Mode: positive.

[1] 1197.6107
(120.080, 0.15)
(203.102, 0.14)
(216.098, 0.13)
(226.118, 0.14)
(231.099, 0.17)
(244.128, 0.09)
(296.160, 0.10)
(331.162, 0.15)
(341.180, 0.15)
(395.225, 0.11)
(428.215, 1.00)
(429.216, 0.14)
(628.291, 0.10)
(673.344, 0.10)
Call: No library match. No confident formula. Low-mass fragments fit 120.080 C8H10N+. Often a marker: 120.080 (phenylalanine immonium); isomers are possible. Elutes at 306 s.

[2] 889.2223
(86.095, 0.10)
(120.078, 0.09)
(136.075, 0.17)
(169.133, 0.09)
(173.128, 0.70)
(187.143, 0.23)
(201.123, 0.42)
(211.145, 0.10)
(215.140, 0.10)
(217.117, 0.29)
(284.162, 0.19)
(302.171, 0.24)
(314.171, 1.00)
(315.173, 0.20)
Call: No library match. No confident formula. Low-mass fragments fit 173.128 C8H17N2O2+, 169.133 C9H17N2O+. Elutes at 299 s.

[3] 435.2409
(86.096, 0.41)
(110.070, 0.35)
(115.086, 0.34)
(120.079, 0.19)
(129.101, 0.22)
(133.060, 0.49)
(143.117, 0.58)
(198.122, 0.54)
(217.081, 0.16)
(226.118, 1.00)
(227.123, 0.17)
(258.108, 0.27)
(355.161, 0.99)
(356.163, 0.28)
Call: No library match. No confident formula. Low-mass fragments fit 115.086 C5H11N2O+, 110.070 C5H8N3+, 86.096 C5H12N+. Often a marker: 110.070 (histidine immonium), 86.096 (leucine or isoleucine immonium); isomers are possible. Elutes at 224 s.

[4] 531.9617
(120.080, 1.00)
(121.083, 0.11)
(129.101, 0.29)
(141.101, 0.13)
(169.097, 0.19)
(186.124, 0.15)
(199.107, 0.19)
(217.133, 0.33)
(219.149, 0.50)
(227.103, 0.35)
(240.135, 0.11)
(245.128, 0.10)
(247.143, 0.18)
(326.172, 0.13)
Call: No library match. No confident formula. Low-mass fragments fit 120.080 C8H10N+. Often a marker: 120.080 (phenylalanine immonium); isomers are possible. Elutes at 260 s.

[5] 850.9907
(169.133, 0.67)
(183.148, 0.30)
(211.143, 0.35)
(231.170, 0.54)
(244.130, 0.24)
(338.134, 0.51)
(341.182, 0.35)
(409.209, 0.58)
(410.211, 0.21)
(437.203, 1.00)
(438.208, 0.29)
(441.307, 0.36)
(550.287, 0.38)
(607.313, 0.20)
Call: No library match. No confident formula. Low-mass fragments fit 169.133 C9H17N2O+. Elutes at 306 s.

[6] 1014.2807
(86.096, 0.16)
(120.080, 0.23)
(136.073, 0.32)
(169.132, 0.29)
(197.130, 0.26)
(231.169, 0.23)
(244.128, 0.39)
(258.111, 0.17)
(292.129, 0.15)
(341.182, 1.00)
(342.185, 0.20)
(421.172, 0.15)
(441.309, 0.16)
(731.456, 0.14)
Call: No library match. No confident formula. Low-mass fragments fit 120.080 C8H10N+, 86.096 C5H12N+. Often a marker: 120.080 (phenylalanine immonium), 86.096 (leucine or isoleucine immonium); isomers are possible. Elutes at 302 s.

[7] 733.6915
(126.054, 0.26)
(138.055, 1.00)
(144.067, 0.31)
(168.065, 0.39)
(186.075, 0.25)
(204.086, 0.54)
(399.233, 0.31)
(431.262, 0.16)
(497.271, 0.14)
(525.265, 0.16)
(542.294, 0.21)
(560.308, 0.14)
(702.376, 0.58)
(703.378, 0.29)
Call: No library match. No confident formula. Low-mass fragments fit 168.065 C8H10NO3+, 138.055 C7H8NO2+. Elutes at 176 s.

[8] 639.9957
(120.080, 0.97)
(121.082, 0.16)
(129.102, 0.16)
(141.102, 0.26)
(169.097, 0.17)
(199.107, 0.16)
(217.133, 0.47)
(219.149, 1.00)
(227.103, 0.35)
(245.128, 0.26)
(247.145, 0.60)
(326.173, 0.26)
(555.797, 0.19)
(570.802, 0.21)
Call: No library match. No confident formula. Low-mass fragments fit 141.102 C7H13N2O+, 129.102 C6H13N2O+, 120.080 C8H10N+. Often a marker: 120.080 (phenylalanine immonium); isomers are possible. Elutes at 257 s.

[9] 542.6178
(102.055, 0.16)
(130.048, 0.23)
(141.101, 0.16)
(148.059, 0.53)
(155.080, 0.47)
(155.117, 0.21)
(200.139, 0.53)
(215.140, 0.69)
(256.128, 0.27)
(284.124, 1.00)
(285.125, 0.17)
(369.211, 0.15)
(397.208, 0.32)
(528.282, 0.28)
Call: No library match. No confident formula. Low-mass fragments fit 155.117 C8H15N2O+, 155.080 C7H11N2O2+, 141.101 C7H13N2O+, 102.055 C4H8NO2+. Elutes at 242 s.

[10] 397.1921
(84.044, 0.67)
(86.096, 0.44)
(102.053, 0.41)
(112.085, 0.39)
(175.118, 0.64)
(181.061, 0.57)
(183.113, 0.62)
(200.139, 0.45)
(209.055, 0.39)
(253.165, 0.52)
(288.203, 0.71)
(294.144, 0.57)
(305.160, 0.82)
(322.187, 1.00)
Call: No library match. No confident formula. Low-mass fragments fit 86.096 C5H12N+, 84.044 C4H6NO+. Often a marker: 86.096 (leucine or isoleucine immonium), 84.044 (glutamate or glutamine fragment); isomers are possible. Elutes at 240 s.

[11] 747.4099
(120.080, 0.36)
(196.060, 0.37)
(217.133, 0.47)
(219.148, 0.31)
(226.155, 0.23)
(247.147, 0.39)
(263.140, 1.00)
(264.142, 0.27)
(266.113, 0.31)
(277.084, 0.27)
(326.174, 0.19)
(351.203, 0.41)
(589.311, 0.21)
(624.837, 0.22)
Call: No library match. No confident formula. Low-mass fragments fit 120.080 C8H10N+. Often a marker: 120.080 (phenylalanine immonium); isomers are possible. Elutes at 254 s.

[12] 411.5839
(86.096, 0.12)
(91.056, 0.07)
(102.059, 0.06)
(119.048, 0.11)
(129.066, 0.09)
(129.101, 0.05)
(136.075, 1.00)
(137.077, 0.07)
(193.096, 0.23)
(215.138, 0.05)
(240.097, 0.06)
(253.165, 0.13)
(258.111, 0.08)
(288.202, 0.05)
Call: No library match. No confident formula. Low-mass fragments fit 136.075 C8H10NO+, 86.096 C5H12N+. Often a marker: 136.075 (tyrosine immonium); isomers are possible. Elutes at 261 s.

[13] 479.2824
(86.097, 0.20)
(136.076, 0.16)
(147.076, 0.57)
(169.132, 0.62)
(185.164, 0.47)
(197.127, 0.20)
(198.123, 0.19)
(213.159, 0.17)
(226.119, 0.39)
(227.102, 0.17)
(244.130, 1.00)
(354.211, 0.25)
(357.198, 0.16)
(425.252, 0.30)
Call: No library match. No confident formula. Low-mass fragments fit 147.076 C5H11N2O3+, 86.097 C5H12N+. Often a marker: 86.097 (leucine or isoleucine immonium); isomers are possible. Elutes at 228 s.

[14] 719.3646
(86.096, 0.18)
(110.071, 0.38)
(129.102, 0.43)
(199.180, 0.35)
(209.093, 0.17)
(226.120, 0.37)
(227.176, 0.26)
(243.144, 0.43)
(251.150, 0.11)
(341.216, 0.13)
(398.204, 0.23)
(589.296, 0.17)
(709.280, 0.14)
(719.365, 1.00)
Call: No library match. No confident formula. Low-mass fragments fit 129.102 C6H13N2O+, 110.071 C5H8N3+, 86.096 C5H12N+. Often a marker: 110.071 (histidine immonium), 86.096 (leucine or isoleucine immonium); isomers are possible. Elutes at 194 s.

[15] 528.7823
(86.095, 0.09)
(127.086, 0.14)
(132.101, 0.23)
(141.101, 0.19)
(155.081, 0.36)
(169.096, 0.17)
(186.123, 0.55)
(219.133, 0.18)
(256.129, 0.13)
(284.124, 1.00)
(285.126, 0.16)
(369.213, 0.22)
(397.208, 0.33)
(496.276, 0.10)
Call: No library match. No confident formula. Low-mass fragments fit 169.096 C8H13N2O2+, 155.081 C7H11N2O2+, 141.101 C7H13N2O+, 132.101 C6H14NO2+, 86.095 C5H12N+. Elutes at 252 s.

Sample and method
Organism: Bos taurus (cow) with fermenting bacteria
Mass spectrometer: maXis
Sample metadata: extract: ethanol-water (19:1); method: C18 reverse phase, positive ESI, maXis Impact; material: milk with yogurt culture; brand: homemade (Horizon milk+Kroger yogurt)
Title: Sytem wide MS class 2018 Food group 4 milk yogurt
